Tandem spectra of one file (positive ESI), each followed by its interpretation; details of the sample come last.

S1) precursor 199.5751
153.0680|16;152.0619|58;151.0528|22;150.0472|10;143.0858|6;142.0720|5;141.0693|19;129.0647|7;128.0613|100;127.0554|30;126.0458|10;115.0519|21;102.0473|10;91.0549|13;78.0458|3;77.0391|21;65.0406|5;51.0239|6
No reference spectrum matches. No confident formula. Elutes at 23.0 min.

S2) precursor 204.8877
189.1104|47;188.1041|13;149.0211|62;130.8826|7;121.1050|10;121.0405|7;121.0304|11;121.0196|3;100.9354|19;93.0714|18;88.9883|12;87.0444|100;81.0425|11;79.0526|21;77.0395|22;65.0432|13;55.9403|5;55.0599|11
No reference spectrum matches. No confident formula. Elutes at 23.2 min.

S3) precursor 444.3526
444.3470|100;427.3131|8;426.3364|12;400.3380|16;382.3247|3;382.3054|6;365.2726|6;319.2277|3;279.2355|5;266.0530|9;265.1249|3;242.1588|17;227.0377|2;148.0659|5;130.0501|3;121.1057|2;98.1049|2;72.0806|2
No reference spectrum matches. No confident formula. Fragments with one fitting formula: 130.0501 C5H8NO3+, 72.0806 C4H10N+. Elutes at 23.2 min.

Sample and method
Source given for the study: vinegar
Instrument: Agilent 5977B,  TripleTOF5600
Material: commercial vinegar
Study: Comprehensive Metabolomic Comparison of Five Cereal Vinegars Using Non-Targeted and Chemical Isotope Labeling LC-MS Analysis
Tags: GC-MS, LC-MS
MassIVE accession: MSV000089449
